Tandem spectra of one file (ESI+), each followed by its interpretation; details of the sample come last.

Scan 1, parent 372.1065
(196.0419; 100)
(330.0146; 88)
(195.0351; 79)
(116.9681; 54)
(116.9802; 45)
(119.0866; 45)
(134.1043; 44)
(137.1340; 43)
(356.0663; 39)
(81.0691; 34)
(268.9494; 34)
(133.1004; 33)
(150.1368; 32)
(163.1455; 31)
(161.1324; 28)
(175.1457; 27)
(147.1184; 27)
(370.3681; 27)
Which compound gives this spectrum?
By mass alone: 161.1324 C12H17+, 119.0866 C9H11+. No formula scored well. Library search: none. tR 10.9 min.

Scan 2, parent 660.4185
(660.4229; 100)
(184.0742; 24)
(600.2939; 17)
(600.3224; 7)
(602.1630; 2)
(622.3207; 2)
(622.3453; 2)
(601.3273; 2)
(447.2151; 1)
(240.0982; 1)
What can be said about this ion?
Tentative composition C34H63NO9P+. This scan alone may not settle the call. tR 2.3 min.

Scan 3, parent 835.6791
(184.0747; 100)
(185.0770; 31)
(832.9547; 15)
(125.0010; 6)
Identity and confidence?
Tentatively the lipid PC 38:1 (C46H90NO8P, [M+NH4]+). The selected precursor is its M+2 isotope peak. tR 6.7 min.

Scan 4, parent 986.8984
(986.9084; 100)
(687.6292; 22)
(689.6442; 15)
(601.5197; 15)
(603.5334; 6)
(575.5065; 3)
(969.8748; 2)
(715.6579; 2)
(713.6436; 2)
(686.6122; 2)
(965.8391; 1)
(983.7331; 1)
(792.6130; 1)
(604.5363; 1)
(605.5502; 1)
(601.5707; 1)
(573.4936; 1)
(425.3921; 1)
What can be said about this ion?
Tentative composition C63H118NO6+. tR 11.3 min.

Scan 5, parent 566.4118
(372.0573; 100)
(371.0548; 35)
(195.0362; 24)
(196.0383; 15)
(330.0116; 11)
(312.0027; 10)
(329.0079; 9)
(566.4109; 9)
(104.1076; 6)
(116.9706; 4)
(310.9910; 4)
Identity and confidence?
Tentative composition C29H61NO7P+. tR 4.6 min.

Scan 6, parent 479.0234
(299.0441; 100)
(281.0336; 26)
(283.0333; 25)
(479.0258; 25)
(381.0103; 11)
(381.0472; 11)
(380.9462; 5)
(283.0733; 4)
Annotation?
Precursor loses H3PO4 to 381.0472. Formula candidates: C15H17N2O12P2+ (score 0.26, explains 87%). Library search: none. tR 0.4 min.

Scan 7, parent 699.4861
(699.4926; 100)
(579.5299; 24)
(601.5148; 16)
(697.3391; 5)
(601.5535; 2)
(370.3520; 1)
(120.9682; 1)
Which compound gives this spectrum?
Ion C37H73NaO8P+, likely [M+Na]+ of C37H73O8P; structure open. This scan alone may not settle the call. tR 9.1 min.
Annotated peaks: 699.4926 C37H73NaO8P+ (precursor); 601.5148 C37H70NaO4+; 579.5299 C35H72NaO4+; 120.9682 C2H2O4P+

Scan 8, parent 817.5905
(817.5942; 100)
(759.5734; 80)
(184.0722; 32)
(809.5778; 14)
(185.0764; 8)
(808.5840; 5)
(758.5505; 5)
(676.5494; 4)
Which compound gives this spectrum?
Tentative composition C48H83NO7P+. The selected precursor is its M+1 isotope peak. tR 6.4 min.

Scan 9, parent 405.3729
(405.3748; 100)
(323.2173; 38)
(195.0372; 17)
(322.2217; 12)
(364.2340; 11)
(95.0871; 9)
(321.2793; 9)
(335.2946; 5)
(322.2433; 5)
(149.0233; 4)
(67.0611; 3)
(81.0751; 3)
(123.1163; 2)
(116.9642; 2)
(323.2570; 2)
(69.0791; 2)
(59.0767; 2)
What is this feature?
Tentative composition C27H49O2+. Possibly formed in the source. tR 2.5 min.

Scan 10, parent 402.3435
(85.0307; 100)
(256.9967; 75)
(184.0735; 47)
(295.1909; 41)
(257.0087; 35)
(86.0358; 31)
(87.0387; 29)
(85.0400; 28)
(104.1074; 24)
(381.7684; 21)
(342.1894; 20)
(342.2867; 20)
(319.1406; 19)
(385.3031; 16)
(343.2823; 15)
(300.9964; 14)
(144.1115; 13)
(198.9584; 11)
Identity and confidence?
By mass alone: 104.1074 C5H14NO+, 85.0400 C3H5N2O+. Often a marker: 104.1074 (choline); isomers are possible. No formula scored well. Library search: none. tR 1.6 min.

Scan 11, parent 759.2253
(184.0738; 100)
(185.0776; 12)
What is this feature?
Formula candidates: C38H40NaO15+ (score 0.09, explains 78%). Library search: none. tR 6.7 min.

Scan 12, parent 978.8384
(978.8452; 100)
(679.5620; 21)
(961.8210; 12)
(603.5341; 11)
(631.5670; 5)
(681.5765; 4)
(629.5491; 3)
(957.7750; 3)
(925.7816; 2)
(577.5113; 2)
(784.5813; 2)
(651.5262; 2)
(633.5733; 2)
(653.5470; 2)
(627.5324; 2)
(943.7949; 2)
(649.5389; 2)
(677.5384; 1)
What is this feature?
Ion formula C63H112NO6+; adduct and structure open. tR 10.6 min.

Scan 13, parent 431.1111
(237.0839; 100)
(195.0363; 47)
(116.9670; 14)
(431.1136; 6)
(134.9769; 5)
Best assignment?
Formula candidates: C21H18F3N4OS+ (score 0.23, explains 96%). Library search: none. tR 2.9 min.

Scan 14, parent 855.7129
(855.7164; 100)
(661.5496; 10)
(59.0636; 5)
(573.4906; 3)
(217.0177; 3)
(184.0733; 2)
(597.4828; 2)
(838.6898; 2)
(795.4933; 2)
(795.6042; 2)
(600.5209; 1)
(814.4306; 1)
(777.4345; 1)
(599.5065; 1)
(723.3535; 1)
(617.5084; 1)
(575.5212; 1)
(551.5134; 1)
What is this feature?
Tentative composition C53H95N2O6+. This ion alone may not settle the call. tR 9.5 min.
Annotated peaks: 855.7164 C53H95N2O6+ (precursor); 838.6898 C53H92NO6+; 661.5496 C40H73N2O5+; 600.5209 C35H70NO6+; 599.5065 C39H67O4+; 597.4828 C34H65N2O6+; 575.5212 C41H67O+; 573.4906 C37H65O4+; 551.5134 C34H67N2O3+; 184.0733 C9H12O4+•

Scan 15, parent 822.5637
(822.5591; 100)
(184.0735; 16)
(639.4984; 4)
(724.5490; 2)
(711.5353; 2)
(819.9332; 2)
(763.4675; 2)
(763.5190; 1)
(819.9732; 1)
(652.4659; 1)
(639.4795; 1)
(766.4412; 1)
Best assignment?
Ion C46H81NO9P+, likely [M+H]+ of C46H80NO9P; structure open. Likely class: Glycerophospholipids. tR 5.4 min.
Annotated peaks: 822.5591 C46H81NO9P+ (precursor); 711.5353 C41H76O7P+; 184.0735 C5H15NO4P+

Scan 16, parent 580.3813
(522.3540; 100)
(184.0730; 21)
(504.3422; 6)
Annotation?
Formula candidates: C32H54NO8+ (score 0.19, explains 84%). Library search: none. tR 1.8 min.

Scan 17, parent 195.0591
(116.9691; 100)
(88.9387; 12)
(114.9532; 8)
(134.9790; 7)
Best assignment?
Reads as inorganic or metal-containing ion. tR 11.7 min.

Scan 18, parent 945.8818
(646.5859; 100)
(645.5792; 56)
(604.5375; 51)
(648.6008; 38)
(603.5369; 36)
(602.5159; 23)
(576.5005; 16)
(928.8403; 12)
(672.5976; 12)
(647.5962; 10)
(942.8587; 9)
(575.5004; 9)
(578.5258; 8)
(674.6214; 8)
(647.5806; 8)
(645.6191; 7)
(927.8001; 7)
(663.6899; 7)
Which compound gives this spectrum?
Tentative composition C61H117O6+. tR 10.9 min.
Annotated peaks: 647.5962 C42H79O4+; 646.5859 C42H78O4+•; 645.6191 C43H81O3+; 645.5792 C42H77O4+; 603.5369 C39H71O4+; 575.5004 C37H67O4+

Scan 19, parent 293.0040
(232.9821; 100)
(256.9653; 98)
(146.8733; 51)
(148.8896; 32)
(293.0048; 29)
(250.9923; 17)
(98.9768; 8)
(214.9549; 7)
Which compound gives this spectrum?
Reads as inorganic or metal-containing ion. tR 0.1 min.

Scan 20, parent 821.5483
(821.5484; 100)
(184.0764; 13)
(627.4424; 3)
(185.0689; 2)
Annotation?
Tentatively the lipid PC 38:7;O (C46H78NO9P, [M+H]+). The selected precursor is its M+1 isotope peak. tR 4.4 min.

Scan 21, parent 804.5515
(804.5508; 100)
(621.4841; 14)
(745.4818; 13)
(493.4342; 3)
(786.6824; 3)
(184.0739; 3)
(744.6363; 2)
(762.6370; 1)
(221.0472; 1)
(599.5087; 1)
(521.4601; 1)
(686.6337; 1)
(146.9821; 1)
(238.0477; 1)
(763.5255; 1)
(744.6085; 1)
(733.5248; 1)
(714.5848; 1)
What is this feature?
Ion C44H80NNaO8P+, likely [M+Na]+ of C44H80NO8P; structure open. Likely class: Glycerophospholipids. tR 9.0 min.
Annotated peaks: 804.5508 C44H80NNaO8P+ (precursor); 745.4818 C41H71NaO8P+; 146.9821 C2H5NaO4P+

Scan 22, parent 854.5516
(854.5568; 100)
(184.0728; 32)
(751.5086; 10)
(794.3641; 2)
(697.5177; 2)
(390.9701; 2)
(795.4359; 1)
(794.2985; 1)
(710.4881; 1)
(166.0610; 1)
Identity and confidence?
[M+H]+ of C46H80NO11P; a weak lead is PC(18:4(6Z,9Z,12Z,15Z)/PGF1alpha), CCC=CCC=CCC=CCC=CCCCCC(=O)OCC(COP(=O)([O-])OCC[N+](C)(C)C)OC(=O)CCCCCCC1C(O)CC(O)C1C=CC(O)CCCCC or something close to it. tR 5.0 min.
Annotated peaks: 854.5568 C46H81NO11P+ (precursor); 751.5086 C39H76O11P+; 697.5177 C40H74O7P+; 184.0728 C5H15NO4P+

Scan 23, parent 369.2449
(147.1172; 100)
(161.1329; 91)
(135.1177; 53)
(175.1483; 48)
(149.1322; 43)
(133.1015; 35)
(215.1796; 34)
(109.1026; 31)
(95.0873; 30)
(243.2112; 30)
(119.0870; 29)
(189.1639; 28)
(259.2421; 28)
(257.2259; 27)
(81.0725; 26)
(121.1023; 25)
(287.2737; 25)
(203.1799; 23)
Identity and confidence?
By mass alone: 161.1329 C12H17+, 149.1322 C11H17+, 147.1172 C11H15+, 135.1177 C10H15+, 133.1015 C10H13+, 121.1023 C9H13+. Formula candidates: C21H37O3S+ (score 0.18, explains 82%). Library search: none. tR 10.7 min.

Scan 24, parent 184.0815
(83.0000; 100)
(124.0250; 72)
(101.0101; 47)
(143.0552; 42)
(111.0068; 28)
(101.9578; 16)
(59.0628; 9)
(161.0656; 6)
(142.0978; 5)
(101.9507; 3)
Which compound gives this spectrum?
No formula scored well. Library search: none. tR 0.1 min.

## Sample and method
Source given for the study: Homo sapiens/Rattus norvegicus
Method: QTOF positive mode
Data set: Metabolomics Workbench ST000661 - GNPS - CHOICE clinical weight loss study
